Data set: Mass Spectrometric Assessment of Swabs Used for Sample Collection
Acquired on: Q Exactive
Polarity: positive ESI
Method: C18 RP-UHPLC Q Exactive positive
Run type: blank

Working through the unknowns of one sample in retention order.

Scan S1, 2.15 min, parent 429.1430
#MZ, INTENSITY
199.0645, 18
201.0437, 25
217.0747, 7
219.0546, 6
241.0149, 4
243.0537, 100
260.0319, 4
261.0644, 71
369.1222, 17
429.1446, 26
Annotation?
Candidate ion formulas, none certain: C17H25N4O7S+ 0.09. Precursor loses C2H4O2 to 369.1222.

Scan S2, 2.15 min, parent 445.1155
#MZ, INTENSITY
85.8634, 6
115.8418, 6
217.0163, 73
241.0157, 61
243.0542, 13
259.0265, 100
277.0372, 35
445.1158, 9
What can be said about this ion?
Candidate ion formulas, none certain: C19H25O10S+ 0.85. Top candidate: [M+H]+ of C19H24O10S. If C19H25O10S+: main product ions: 277.0372 C10H13O7S+, 259.0265 C10H11O6S+, 243.0542 C7H15O7S+, 241.0157 C10H9O5S+, 217.0163 C8H9O5S+.

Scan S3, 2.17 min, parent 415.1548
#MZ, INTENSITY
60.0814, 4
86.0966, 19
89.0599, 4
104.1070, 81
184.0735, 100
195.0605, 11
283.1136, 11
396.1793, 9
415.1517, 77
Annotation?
Precursor loses C5H8O4 to 283.1136. Fragments with one fitting formula: 104.1070 C5H14NO+, 86.0966 C5H12N+. Often a marker: 104.1070 (choline); isomers are possible.

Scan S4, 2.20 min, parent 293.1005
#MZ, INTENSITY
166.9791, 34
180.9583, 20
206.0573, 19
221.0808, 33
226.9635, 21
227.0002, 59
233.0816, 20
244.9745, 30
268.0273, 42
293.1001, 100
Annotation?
No annotation.

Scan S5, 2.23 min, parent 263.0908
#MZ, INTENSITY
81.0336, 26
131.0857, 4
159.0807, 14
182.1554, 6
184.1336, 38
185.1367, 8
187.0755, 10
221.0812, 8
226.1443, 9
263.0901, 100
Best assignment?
Tentative composition C14H15O5+.

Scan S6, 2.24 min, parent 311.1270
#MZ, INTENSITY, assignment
211.0755, 100, C14H11O2+ (loss of C5H8O2)
212.0786, 6, 
225.0911, 11, C15H13O2+ (loss of C4H6O2)
251.1065, 7, C17H15O2+ (loss of C2H4O2)
253.0859, 20, C16H13O3+ (loss of C3H6O)
275.1065, 6, C19H15O2+ (loss of 2 H2O)
What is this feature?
C19H19O4+; most likely C19H18O4 as [M+H]+. No structure assigned.
Chance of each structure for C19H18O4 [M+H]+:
  O=C1CCc2ccc(O)c(c2)-c2cc(ccc2O)CCC(=O)C1 (in silico): 11%
  O=C1C=CC(O)Cc2ccc(O)c(c2)-c2cc(ccc2O)CC1: 6%
  none of these: 83%

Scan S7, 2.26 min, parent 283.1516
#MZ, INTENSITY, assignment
89.0599, 12, C4H9O2+ (loss of C9H15NaO3)
95.0492, 7, C6H7O+ (loss of C7H17NaO4)
99.0442, 4, C5H7O2+ (loss of C8H17NaO3)
133.0860, 5, C6H13O3+ (loss of C7H11NaO2)
153.0916, 3, C9H13O2+ (loss of C4H11NaO3)
171.0102, 4, 
213.0212, 3, 
217.0167, 7, 
265.1418, 11, C13H22NaO4+ (loss of H2O)
283.1517, 100, C13H24NaO5+ precursor
What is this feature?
Tentative composition C13H24NaO5+. A better scan would help confirm this.

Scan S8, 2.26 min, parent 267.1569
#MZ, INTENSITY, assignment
99.0441, 4, C5H7O2+ (loss of C8H17NaO2)
109.0649, 3, C7H9O+ (loss of C6H15NaO3)
121.1012, 2, C9H13+ (loss of C4H11NaO4)
123.0804, 3, C8H11O+ (loss of C5H13NaO3)
125.0599, 4, C7H9O2+ (loss of C6H15NaO2)
167.1070, 2, C10H15O2+ (loss of C3H9NaO2)
209.1181, 4, 
225.0916, 13, 
249.1469, 4, C13H22NaO3+ (loss of H2O)
267.1569, 100, C13H24NaO4+ precursor
What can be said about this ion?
Tentative composition C13H24NaO4+. The call may need more than this one scan.

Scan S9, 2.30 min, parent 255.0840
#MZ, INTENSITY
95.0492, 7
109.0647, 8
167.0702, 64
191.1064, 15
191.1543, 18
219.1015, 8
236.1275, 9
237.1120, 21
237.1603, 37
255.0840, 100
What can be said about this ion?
Fragments with one fitting formula: 109.0647 C7H9O+, 95.0492 C6H7O+.

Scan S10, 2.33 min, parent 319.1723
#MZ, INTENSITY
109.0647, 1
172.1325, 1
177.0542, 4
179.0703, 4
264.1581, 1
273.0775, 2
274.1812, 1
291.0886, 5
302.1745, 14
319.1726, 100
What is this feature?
Tentative composition C13H28NaO7+. This ion alone may not settle the call.

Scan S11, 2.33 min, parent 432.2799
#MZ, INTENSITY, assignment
87.0442, 100, C4H7O2+
89.0598, 18, C4H9O2+
113.0600, 7, C6H9O2+
131.0701, 19, C6H11O3+
133.0860, 14, C6H13O3+
167.0707, 7, C9H11O3+
175.0967, 14, C8H15O4+
181.0497, 49, C9H9O4+
221.0815, 20, C12H13O4+
403.1390, 24, 
Annotation?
[M+NH4]+ of C18H38O10; best candidate, uncertain: Nonaethylene glycol, OCCOCCOCCOCCOCCOCCOCCOCCOCCO.
Chance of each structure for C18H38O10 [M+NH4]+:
  Nonaethylene glycol, OCCOCCOCCOCCOCCOCCOCCOCCOCCO: 58%
  none of these: 42%

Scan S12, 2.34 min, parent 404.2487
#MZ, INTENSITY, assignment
87.0442, 100, C4H7O2+
89.0598, 20, C4H9O2+
113.0598, 8, C6H9O2+
131.0704, 13, C6H11O3+
133.0861, 9, C6H13O3+
175.0968, 7, C8H15O4+
181.0497, 6, C9H9O4+
What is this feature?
Tentative composition C16H38NO10+. This ion alone may not settle the call.

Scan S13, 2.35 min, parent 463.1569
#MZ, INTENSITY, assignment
205.0474, 100, C9H10NaO4+
266.0769, 20, C11H15NaO6+•
463.1572, 79, C21H28NaO10+ precursor
Best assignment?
Tentative composition C21H28NaO10+.

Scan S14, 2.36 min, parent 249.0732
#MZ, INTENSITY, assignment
109.0648, 33, C7H9O+ (loss of C4H5NaO4)
111.0806, 34, C7H11O+ (loss of C4H3NaO4)
135.0804, 31, C9H11O+ (loss of C2H3NaO4)
167.1071, 36, 
171.1169, 32, 
189.1275, 75, 
191.0685, 100, C9H12NaO3+ (loss of C2H2O2)
191.1064, 63, 
231.1380, 56, 
249.0741, 74, C11H14NaO5+ precursor
Identity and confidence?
Tentative composition C11H14NaO5+.

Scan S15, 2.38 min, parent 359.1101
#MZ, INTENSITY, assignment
155.1036, 2, 
162.0289, 18, C7H7NaO3+•
197.1169, 4, C11H17O3+ (loss of C6H3NaO4)
207.8455, 3, 
220.2455, 2, 
222.8511, 3, 
243.0532, 4, 
359.1093, 100, C17H20NaO7+ precursor
Best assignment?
Tentative composition C17H20NaO7+.

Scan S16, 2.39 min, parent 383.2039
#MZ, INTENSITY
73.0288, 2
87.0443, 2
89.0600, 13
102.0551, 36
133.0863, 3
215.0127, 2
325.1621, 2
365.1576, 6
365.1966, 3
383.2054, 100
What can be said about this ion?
Tentative composition C18H32NaO7+. A better scan would help confirm this.

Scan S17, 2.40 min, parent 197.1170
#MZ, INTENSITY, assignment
109.0647, 33, C7H9O+ (loss of C4H8O2)
111.0807, 35, C7H11O+ (loss of C4H6O2)
133.1014, 41, C10H13+ (loss of CH2O2 + H2O)
137.0963, 58, C9H13O+ (loss of C2H4O2)
151.0392, 93, 
151.1120, 41, C10H15O+ (loss of CH2O2)
161.0963, 32, C11H13O+ (loss of 2 H2O)
179.0706, 45, 
179.1065, 78, C11H15O2+ (loss of H2O)
197.1171, 100, C11H17O3+ precursor
Annotation?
Ion formula C11H17O3+; adduct and structure open.

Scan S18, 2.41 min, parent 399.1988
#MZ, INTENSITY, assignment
56.9269, 2, 
69.0705, 2, C5H9+
89.0597, 3, C4H9O2+
151.0758, 2, C9H11O2+
164.8521, 3, 
243.0542, 6, 
353.7571, 3, 
372.8149, 3, 
381.1888, 11, C18H30NaO7+ (loss of H2O)
399.1981, 100, C18H32NaO8+ precursor
Which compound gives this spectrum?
Tentative composition C18H32NaO8+.

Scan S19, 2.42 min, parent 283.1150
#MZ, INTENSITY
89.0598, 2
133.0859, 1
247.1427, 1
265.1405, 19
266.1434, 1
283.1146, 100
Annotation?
Ion formula C12H20NaO6+; adduct and structure open. This ion alone may not settle the call.

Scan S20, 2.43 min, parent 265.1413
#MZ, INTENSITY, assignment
89.0598, 29, C4H9O2+ (loss of C9H13NaO2)
99.0441, 8, C5H7O2+ (loss of C8H15NaO2)
109.0649, 8, C7H9O+ (loss of C6H13NaO3)
133.0865, 9, C6H13O3+ (loss of C7H9NaO)
187.1118, 6, C13H15O+ (loss of H7NaO3)
205.1224, 7, C13H17O2+ (loss of H5NaO2)
247.0962, 6, 
247.1316, 8, C13H20NaO3+ (loss of H2O)
248.1286, 8, 
265.1416, 100, C13H22NaO4+ precursor
Annotation?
C13H22NaO4+; most likely C13H22O4 as [M+Na]+. No structure assigned. This ion alone may not settle the call.

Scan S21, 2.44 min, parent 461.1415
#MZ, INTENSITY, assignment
203.0315, 12, C9H8NaO4+
205.0472, 81, C9H10NaO4+
234.0500, 12, C10H11NaO5+•
264.0608, 13, C11H13NaO6+•
266.0769, 17, C11H15NaO6+•
431.1301, 19, C20H24NaO9+ (loss of CH2O)
461.1418, 100, C21H26NaO10+ precursor
What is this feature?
C21H26NaO10+; most likely C21H26O10 as [M+Na]+. No structure assigned.
Chance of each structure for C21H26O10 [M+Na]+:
  COc1cc(C(O)C(CO)Oc2c(OC)cc(C(=O)C(O)CO)cc2OC)ccc1O (in silico): 16%
  none of these: 84%

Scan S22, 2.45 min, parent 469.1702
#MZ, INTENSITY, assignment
83.0103, 3, C2H4NaO2+
95.0103, 5, C3H4NaO2+
113.0207, 5, C3H6NaO3+
181.0504, 2, C9H9O4+
185.0422, 7, C6H10NaO5+
203.0526, 4, C6H12NaO6+
232.0706, 35, C11H13NaO4+•
259.0792, 7, C9H16NaO7+
439.1578, 6, C19H28NaO10+ (loss of CH2O)
469.1684, 100, C20H30NaO11+ precursor
What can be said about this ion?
Tentatively COc1cc(C=CCO)cc(OC)c1OC(CO)COC1OC(CO)C(O)C(O)C1O or a related isomer (C20H30O11, [M+Na]+). Likely class: Organooxygen compounds.
Chance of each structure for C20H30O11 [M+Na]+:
  COc1cc(C=CCO)cc(OC)c1OC(CO)COC1OC(CO)C(O)C(O)C1O: 63%
  none of these: 37%

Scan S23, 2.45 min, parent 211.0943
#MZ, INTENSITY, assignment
86.0967, 9, 
95.0490, 8, C6H7O+ (loss of C3H9NaO3)
99.0442, 18, C5H7O2+ (loss of C4H9NaO2)
105.0700, 9, C8H9+ (loss of CH7NaO4)
109.0646, 9, C7H9O+ (loss of C2H7NaO3)
151.0759, 10, C9H11O2+ (loss of H5NaO2)
151.1118, 11, 
165.0912, 8, 
193.0840, 100, C9H14NaO3+ (loss of H2O)
211.0947, 52, C9H16NaO4+ precursor
What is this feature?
C9H16NaO4+; most likely C9H16O4 as [M+Na]+. No structure assigned.
Chance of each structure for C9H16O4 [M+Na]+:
  Azelaic acid, O=C(O)CCCCCCCC(=O)O: 30%
  Eucommiol, OCCC1C(CO)=C(CO)CC1O: 5%
  none of these: 65%

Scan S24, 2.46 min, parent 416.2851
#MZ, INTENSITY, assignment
87.0442, 4, C4H7O2+
89.0598, 100, C4H9O2+
133.0860, 71, C6H13O3+
177.1122, 23, C8H17O4+
371.2279, 26, C16H35O9+ (loss of C2H7N)
What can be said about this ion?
C18H42NO9+; most likely C18H38O9 as [M+NH4]+. No structure assigned. Likely class: Organooxygen compounds.
Chance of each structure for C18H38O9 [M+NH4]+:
  3,6,9,12,15,18,21,24-octaoxahexacosan-1-ol, CCOCCOCCOCCOCCOCCOCCOCCOCCO: 41%
  none of these: 59%

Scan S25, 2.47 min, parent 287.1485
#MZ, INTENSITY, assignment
107.0491, 33, C7H7O+ (loss of C7H16O5)
135.0806, 15, C9H11O+ (loss of C5H12O5)
163.0755, 54, 
167.0705, 100, C9H11O3+ (loss of C5H12O3)
195.1017, 42, C11H15O3+ (loss of C3H8O3)
211.0970, 8, C11H15O4+ (loss of C3H8O2)
213.1122, 33, C11H17O4+ (loss of C3H6O2)
What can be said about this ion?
[M+H]+ of C14H22O6; best candidate, uncertain: COc1cc(CCCO)cc(OC)c1OC(CO)CO. Likely class: Benzene and substituted derivatives.
Chance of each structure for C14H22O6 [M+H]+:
  COc1cc(CCCO)cc(OC)c1OC(CO)CO: 67%
  none of these: 33%

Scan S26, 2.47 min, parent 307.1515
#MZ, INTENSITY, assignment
99.0441, 2, C5H7O2+
109.0650, 3, C7H9O+ (loss of C8H15NaO4)
123.0805, 1, C8H11O+ (loss of C7H13NaO4)
135.0802, 1, C9H11O+ (loss of C6H13NaO4)
173.0362, 2, 
179.0683, 1, C8H12NaO3+ (loss of C7H12O2)
185.1362, 1, 
289.1088, 1, 
289.1408, 12, C15H22NaO4+ (loss of H2O)
307.1516, 100, C15H24NaO5+ precursor
What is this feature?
Tentative composition C15H24NaO5+.

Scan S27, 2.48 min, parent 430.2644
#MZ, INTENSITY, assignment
87.0442, 40, C4H7O2+
89.0598, 67, C4H9O2+
103.0390, 100, C4H7O3+
131.0705, 13, C6H11O3+
133.0860, 54, C6H13O3+
147.0647, 11, C6H11O4+
175.0963, 9, C8H15O4+
177.1124, 15, C8H17O4+
235.1173, 8, C10H19O6+ (loss of C8H21NO4)
385.2062, 24, C16H33O10+ (loss of C2H7N)
Which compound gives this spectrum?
[M+NH4]+ of C18H36O10; best candidate, uncertain: CCOC(=O)COCCOCCOCCOCCOCCOCCOCCO. Likely class: Carboxylic acids and derivatives.
Chance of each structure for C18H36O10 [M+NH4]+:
  CCOC(=O)COCCOCCOCCOCCOCCOCCOCCO: 68%
  COC(=O)CCOCCOCCOCCOCCOCCOCCOCCO: 5%
  none of these: 27%

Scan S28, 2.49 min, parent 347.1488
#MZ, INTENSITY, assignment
79.0544, 6, C6H7+
147.0444, 7, C9H7O2+
153.0544, 6, C8H9O3+ (loss of C11H14O3)
167.0705, 22, C9H11O3+ (loss of C10H12O3)
175.0756, 20, C11H11O2+ (loss of C8H12O4)
181.0859, 21, C10H13O3+ (loss of C9H10O3)
211.0755, 100, C14H11O2+ (loss of C5H12O4)
225.0913, 23, C15H13O2+ (loss of C4H10O4)
251.1070, 6, C17H15O2+ (loss of C2H8O4)
253.0863, 17, C16H13O3+ (loss of C3H10O3)
Identity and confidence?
C19H23O6+; most likely C19H22O6 as [M+H]+. No structure assigned.

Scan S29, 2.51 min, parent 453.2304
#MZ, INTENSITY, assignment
435.2202, 59, C19H32N4NaO6+ (loss of H2O)
436.2224, 5, 
453.2312, 100, C19H34N4NaO7+ precursor
Annotation?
C19H34N4NaO7+; most likely C19H34N4O7 as [M+Na]+. No structure assigned. This ion alone may not settle the call.

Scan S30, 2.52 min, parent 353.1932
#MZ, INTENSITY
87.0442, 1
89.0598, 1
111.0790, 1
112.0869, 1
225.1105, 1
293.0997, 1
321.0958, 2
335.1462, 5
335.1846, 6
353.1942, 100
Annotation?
Fragments with one fitting formula: 112.0869 C5H10N3+, 89.0598 C4H9O2+, 87.0442 C4H7O2+. Often a marker: 89.0598 (polyethylene glycol unit); isomers are possible.
